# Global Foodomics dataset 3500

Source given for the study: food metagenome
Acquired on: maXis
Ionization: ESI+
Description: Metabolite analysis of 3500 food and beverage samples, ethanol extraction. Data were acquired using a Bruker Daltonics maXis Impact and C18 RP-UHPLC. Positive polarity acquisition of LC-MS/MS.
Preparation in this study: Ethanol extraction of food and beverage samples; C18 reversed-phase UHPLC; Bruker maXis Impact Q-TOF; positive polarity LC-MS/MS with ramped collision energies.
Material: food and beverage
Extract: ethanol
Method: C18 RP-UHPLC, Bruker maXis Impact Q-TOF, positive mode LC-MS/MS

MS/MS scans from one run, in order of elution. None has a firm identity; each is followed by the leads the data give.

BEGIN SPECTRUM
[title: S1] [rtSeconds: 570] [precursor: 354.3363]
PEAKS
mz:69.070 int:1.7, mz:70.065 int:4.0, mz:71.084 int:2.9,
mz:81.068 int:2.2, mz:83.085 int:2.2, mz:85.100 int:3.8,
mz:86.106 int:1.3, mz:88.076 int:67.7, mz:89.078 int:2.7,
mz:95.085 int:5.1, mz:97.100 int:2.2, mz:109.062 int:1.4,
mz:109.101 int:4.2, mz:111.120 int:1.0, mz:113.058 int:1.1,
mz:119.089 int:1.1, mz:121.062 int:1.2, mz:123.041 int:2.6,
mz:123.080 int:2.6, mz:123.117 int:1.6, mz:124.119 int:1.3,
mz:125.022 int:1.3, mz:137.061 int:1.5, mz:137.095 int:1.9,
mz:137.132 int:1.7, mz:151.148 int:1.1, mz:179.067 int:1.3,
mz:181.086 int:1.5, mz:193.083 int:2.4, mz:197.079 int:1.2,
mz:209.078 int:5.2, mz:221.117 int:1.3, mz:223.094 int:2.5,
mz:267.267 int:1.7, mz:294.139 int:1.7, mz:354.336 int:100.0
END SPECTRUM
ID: Ion C22H44NO2+, likely [M+H]+ of C22H43NO2; structure open.
Ranked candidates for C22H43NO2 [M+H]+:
- 0.27 1-morpholin-4-yloctadecan-1-one, CCCCCCCCCCCCCCCCCC(=O)N1CCOCC1
- 0.73 not listed
Peaks:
- m/z 70.065 C4H8N+
- m/z 88.076 C4H10NO+
- m/z 95.085 C7H11+
- m/z 109.101 C8H13+
- m/z 354.336 C22H44NO2+ precursor

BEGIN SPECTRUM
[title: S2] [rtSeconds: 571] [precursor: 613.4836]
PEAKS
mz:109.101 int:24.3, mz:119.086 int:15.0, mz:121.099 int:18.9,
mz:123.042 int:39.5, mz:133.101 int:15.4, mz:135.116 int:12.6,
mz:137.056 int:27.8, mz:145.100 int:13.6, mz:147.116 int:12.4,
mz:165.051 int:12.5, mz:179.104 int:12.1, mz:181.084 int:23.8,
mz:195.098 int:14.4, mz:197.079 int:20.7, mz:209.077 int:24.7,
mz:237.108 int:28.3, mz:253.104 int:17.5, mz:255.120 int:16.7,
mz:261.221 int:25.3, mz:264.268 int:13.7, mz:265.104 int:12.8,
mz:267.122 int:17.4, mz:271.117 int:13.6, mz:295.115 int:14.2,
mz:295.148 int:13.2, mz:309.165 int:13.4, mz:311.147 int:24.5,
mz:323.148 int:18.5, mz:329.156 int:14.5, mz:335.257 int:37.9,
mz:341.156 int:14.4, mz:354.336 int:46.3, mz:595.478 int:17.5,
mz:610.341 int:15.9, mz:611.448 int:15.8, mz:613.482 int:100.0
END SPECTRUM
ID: Best ion formula, uncertain: C39H65O5+.

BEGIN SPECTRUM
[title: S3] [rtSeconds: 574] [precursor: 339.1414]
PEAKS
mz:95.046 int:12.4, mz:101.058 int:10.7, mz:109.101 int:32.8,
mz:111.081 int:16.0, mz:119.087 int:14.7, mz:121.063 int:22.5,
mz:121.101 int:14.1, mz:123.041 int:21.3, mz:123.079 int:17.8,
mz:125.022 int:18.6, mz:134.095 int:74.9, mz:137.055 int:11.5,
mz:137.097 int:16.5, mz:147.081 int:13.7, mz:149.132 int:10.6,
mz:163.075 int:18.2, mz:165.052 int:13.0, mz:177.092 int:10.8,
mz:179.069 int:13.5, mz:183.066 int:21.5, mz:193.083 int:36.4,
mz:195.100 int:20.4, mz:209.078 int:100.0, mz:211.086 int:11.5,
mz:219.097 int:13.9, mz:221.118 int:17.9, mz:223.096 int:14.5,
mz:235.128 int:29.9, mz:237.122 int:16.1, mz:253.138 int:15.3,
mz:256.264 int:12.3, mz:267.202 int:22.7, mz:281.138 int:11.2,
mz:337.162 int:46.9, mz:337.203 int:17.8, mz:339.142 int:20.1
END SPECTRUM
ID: Best ion formula, uncertain: C15H24NaO7+. This spectrum alone may not be enough to confirm it.

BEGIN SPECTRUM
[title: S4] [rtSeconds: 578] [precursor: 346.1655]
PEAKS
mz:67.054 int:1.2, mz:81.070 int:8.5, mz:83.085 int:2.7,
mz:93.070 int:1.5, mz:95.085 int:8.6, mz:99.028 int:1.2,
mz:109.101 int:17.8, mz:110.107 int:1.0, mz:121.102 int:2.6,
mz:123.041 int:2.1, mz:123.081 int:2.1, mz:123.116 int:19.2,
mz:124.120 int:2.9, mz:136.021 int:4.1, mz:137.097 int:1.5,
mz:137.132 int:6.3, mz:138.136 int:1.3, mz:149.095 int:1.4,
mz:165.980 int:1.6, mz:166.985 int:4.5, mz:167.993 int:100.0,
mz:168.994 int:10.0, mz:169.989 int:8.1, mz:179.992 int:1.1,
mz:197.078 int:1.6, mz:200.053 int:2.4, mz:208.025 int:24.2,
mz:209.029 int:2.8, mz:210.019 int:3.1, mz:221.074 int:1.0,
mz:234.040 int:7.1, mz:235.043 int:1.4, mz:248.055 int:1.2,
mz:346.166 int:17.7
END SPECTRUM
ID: Fragments with one fitting formula: 137.132 C10H17+, 123.116 C9H15+, 109.101 C8H13+, 95.085 C7H11+, 81.070 C6H9+.

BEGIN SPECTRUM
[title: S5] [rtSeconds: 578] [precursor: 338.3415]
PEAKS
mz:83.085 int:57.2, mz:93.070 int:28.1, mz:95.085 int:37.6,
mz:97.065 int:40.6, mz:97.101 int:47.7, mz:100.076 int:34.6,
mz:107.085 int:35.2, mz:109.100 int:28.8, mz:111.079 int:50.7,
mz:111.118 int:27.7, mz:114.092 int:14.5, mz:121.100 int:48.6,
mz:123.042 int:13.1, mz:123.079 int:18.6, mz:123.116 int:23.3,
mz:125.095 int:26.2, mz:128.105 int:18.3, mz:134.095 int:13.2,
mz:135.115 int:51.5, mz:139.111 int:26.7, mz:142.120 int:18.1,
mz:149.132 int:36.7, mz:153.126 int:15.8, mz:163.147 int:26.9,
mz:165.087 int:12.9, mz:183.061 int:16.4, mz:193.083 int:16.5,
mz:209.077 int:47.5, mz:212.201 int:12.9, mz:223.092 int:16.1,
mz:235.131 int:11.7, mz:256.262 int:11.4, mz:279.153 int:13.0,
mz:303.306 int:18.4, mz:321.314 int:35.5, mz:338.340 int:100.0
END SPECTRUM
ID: A weak lead: FA 22:1 amide, C22H43NO, [M+H]+.
Peaks:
- m/z 83.085 C6H11+
- m/z 93.070 C7H9+
- m/z 95.085 C7H11+
- m/z 97.065 C6H9O+
- m/z 97.101 C7H13+
- m/z 100.076 C5H10NO+
- m/z 107.085 C8H11+
- m/z 109.100 C8H13+
- m/z 111.079 C7H11O+
- m/z 121.100 C9H13+
- m/z 123.079 C8H11O+
- m/z 123.116 C9H15+
- m/z 125.095 C8H13O+
- m/z 139.111 C9H15O+
- m/z 149.132 C11H17+
- m/z 163.147 C12H19+
- m/z 212.201 C13H26NO+
- m/z 256.262 C16H34NO+ (loss of C6H10)
- m/z 321.314 C22H41O+ (loss of NH3)
- m/z 338.340 C22H44NO+ precursor

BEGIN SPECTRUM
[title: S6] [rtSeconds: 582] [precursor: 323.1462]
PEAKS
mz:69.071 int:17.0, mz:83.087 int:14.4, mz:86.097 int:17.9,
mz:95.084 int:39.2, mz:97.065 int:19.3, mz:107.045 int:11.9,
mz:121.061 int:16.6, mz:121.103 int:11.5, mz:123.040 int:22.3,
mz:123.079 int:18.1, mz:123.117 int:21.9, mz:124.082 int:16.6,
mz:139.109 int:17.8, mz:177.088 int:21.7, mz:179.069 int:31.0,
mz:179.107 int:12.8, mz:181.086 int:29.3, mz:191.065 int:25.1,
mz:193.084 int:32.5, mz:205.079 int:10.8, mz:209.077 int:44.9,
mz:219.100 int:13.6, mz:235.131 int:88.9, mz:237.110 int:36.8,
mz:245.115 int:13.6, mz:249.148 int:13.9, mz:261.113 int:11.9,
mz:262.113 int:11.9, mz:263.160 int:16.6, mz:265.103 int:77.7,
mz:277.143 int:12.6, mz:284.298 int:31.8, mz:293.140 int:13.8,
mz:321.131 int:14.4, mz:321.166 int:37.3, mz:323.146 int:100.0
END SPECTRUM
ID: Mass differences fit C6H10O4 to 177.088.

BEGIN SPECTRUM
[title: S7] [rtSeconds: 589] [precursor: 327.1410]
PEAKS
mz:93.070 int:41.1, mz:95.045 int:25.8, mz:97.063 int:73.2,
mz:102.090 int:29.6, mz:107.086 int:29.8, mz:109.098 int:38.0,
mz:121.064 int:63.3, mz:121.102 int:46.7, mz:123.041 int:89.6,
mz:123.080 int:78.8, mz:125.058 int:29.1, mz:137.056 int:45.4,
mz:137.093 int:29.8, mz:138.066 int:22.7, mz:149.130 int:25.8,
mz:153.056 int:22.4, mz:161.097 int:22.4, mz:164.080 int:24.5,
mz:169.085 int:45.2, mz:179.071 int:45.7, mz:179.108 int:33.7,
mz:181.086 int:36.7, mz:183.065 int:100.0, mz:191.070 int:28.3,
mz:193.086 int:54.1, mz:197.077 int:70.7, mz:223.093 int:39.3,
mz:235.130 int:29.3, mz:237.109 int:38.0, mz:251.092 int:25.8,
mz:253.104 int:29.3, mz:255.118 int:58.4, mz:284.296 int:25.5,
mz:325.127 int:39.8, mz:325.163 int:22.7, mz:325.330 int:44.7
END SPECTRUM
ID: Best ion formula, uncertain: C14H24NaO7+. This spectrum alone may not be enough to confirm it.
Peaks:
- m/z 93.070 C7H9+
- m/z 97.063 C4H10NaO+
- m/z 107.086 C8H11+
- m/z 121.064 C8H9O+
- m/z 123.080 C8H11O+
- m/z 137.056 C6H10NaO2+
- m/z 137.093 C7H14NaO+
- m/z 138.066 C8H10O2+•
- m/z 169.085 C9H13O3+
- m/z 181.086 C10H13O3+
- m/z 183.065 C9H11O4+
- m/z 191.070 C11H11O3+
- m/z 193.086 C11H13O3+
- m/z 197.077 C8H14NaO4+
- m/z 223.093 C10H16NaO4+
- m/z 235.130 C12H20NaO3+ (loss of C2H4O4)
- m/z 237.109 C11H18NaO4+ (loss of C3H6O3)
- m/z 253.104 C11H18NaO5+ (loss of C3H6O2)
- m/z 255.118 C11H20NaO5+ (loss of C3H4O2)

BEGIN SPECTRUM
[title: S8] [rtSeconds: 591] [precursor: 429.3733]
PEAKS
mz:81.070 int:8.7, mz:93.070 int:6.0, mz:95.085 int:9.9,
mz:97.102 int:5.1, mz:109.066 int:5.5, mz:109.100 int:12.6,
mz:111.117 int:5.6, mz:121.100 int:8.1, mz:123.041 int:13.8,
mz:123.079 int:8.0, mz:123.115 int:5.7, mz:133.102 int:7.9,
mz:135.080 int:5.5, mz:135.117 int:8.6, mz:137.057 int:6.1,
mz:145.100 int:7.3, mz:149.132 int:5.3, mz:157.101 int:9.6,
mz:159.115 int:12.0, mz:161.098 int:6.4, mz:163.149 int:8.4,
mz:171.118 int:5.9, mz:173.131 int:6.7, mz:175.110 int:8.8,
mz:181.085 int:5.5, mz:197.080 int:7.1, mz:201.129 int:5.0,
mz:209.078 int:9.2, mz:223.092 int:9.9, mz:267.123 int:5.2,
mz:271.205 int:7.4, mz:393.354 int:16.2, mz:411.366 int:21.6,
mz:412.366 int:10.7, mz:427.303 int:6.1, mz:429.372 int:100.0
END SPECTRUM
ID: Composition C29H49O2+; not identified further.

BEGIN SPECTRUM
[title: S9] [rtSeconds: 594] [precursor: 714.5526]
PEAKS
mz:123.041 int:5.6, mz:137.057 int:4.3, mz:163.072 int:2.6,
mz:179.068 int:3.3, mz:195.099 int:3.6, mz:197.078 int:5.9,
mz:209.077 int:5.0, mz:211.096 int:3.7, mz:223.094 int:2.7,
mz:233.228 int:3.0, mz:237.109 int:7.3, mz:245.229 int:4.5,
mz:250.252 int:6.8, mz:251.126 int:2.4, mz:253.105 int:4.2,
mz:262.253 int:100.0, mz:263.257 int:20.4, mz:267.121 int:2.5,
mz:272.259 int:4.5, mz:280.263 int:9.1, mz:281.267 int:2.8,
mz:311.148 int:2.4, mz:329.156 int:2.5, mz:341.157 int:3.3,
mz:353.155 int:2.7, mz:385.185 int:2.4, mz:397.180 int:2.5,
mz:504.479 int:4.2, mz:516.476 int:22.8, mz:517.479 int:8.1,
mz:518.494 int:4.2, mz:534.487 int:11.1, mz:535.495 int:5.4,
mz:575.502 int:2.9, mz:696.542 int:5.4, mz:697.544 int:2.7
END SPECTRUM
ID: A weak lead: HexCer 34:2;O3, C40H75NO9, [M+H]+.
Peaks:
- m/z 250.252 C17H32N+
- m/z 262.253 C18H32N+
- m/z 280.263 C18H34NO+
- m/z 516.476 C34H62NO2+
- m/z 534.487 C34H64NO3+

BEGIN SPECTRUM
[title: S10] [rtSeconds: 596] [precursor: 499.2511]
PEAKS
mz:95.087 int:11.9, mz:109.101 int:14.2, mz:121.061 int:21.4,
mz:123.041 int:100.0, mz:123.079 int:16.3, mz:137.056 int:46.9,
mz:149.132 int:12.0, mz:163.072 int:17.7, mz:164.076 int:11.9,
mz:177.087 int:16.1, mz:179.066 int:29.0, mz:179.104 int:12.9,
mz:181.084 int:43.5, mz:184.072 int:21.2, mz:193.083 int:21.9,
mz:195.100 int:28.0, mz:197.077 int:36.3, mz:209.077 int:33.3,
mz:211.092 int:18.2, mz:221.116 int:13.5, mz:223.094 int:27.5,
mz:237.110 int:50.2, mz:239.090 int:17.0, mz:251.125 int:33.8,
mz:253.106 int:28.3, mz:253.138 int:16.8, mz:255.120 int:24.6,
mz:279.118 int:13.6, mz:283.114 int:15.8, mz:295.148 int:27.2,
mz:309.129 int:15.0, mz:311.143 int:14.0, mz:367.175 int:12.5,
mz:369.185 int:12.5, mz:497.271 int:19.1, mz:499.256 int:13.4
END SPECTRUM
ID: Fragments with one fitting formula: 149.132 C11H17+, 109.101 C8H13+.

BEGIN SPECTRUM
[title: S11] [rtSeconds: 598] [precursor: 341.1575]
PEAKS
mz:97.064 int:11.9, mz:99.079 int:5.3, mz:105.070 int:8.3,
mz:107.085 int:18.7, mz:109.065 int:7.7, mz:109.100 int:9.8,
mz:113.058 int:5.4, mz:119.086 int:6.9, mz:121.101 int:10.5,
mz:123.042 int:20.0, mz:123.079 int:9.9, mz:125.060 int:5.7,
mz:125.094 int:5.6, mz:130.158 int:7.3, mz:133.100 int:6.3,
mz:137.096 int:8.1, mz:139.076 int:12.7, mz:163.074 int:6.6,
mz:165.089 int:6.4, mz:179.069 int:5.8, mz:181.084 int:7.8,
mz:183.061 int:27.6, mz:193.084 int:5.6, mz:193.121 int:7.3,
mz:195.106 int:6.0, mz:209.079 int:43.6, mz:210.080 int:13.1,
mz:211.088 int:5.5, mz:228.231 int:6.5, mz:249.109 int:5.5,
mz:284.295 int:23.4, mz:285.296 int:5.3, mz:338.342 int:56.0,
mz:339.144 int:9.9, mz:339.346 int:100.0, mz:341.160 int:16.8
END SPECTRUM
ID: Best ion formula, uncertain: C15H26NaO7+. Another ion of the same compound would help confirm this.

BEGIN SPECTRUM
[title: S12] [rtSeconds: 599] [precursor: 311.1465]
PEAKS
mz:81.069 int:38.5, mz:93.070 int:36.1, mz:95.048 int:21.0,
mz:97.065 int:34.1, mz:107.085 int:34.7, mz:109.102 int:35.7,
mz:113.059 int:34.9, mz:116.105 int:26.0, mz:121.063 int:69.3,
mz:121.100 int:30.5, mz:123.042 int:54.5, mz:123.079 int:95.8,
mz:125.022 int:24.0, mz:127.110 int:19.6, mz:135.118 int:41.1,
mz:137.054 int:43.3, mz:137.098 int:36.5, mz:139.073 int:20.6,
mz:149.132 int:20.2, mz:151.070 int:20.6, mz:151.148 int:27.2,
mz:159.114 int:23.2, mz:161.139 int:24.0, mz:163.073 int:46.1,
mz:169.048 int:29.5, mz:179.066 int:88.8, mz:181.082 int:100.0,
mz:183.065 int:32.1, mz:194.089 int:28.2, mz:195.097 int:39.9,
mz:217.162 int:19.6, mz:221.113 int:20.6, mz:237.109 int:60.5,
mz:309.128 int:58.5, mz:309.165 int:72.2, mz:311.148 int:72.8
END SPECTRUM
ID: Tentative formulas, best first: C12H19N6O4+, score 0.11. Fragments with one fitting formula: 161.139 C6H17N4O+, 151.148 C11H19+, 149.132 C11H17+, 113.059 C6H9O2+, 107.085 C8H11+, 97.065 C6H9O+, 93.070 C7H9+, 81.069 C6H9+.

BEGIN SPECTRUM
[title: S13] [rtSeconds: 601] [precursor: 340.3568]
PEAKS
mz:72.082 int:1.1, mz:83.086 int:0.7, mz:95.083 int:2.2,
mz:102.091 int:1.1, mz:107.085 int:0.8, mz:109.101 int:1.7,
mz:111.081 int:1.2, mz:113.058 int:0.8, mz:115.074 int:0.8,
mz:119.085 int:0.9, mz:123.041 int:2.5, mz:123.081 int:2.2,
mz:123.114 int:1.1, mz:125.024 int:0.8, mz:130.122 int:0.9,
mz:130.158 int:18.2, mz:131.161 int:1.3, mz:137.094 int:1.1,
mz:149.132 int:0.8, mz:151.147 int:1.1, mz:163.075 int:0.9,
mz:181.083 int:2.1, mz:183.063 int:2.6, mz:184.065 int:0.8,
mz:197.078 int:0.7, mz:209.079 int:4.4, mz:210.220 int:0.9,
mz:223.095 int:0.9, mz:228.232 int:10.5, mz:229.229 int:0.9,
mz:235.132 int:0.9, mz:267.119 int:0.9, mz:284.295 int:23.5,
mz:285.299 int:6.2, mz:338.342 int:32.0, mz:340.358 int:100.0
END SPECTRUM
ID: Ion C22H46NO+, likely [M+H]+ of C22H45NO; structure open. Class: Fatty Acyls.
Ranked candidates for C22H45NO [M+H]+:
- 0.18 N,N-dibutyltetradecanamide, CCCCCCCCCCCCCC(=O)N(CCCC)CCCC
- 0.82 not listed
Peaks:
- m/z 109.101 C8H13+
- m/z 130.158 C8H20N+
- m/z 228.232 C14H30NO+
- m/z 284.295 C18H38NO+ (loss of C4H8)
- m/z 340.358 C22H46NO+ precursor

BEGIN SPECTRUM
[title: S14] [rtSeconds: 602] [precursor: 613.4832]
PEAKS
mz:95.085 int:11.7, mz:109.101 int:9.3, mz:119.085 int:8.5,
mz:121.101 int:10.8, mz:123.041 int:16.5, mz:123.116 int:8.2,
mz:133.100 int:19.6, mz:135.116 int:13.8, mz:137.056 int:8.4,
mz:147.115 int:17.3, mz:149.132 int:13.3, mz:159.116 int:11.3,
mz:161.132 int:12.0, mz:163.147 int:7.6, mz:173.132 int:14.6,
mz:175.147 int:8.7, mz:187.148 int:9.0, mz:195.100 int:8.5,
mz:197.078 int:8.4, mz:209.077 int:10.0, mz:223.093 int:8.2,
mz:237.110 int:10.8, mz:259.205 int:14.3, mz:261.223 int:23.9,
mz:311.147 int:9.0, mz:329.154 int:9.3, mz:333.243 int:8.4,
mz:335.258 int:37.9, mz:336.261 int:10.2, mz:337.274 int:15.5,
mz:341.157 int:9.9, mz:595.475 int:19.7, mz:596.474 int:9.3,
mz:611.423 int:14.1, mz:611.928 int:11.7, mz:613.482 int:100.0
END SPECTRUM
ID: Ion C39H65O5+, likely [M+H]+ of C39H64O5; structure open. Class: Glycerolipids.
Peaks:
- m/z 95.085 C7H11+
- m/z 109.101 C8H13+
- m/z 119.085 C9H11+
- m/z 121.101 C9H13+
- m/z 123.116 C9H15+
- m/z 133.100 C10H13+
- m/z 135.116 C10H15+
- m/z 147.115 C11H15+
- m/z 149.132 C11H17+
- m/z 159.116 C12H15+
- m/z 161.132 C12H17+
- m/z 163.147 C12H19+
- m/z 173.132 C13H17+
- m/z 175.147 C13H19+
- m/z 187.148 C14H19+
- m/z 259.205 C18H27O+
- m/z 335.258 C21H35O3+
- m/z 337.274 C21H37O3+
- m/z 613.482 C39H65O5+ precursor

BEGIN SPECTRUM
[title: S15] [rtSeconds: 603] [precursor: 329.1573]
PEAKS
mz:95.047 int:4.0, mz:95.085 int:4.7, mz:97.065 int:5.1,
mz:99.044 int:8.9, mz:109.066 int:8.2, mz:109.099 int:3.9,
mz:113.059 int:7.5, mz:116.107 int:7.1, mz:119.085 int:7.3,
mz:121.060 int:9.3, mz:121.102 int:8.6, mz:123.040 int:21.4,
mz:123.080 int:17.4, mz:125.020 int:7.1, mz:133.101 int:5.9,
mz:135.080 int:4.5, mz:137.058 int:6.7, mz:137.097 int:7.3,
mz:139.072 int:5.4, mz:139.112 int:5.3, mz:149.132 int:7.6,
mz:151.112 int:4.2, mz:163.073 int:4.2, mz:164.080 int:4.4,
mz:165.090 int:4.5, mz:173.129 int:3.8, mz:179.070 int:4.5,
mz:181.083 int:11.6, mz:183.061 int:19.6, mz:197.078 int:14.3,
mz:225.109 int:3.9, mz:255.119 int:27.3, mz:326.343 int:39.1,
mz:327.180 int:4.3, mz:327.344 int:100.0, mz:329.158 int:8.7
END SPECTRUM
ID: Best ion formula, uncertain: C14H26NaO7+. Another ion of the same compound would help confirm this. Some main peaks are unassigned, so the spectrum may be mixed.

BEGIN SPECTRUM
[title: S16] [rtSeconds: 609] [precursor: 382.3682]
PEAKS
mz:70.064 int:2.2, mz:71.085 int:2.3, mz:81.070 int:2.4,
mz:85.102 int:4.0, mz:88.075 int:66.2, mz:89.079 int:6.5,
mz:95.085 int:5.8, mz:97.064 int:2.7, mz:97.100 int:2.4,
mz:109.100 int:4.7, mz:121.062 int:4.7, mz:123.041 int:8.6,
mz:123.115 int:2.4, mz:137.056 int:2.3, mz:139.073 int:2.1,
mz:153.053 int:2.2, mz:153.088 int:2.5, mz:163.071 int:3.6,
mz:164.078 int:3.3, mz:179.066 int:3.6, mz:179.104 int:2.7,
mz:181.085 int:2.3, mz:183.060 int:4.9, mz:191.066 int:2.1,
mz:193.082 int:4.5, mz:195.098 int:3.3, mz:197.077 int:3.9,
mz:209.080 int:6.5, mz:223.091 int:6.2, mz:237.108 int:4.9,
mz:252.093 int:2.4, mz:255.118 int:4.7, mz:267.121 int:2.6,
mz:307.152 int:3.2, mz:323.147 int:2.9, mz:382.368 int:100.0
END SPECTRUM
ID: Best ion formula, uncertain: C24H48NO2+. A better scan would help confirm this.
Peaks:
- m/z 85.102 C6H13+
- m/z 88.075 C4H10NO+
- m/z 95.085 C7H11+
- m/z 97.064 C6H9O+
- m/z 109.100 C8H13+
- m/z 382.368 C24H48NO2+ precursor
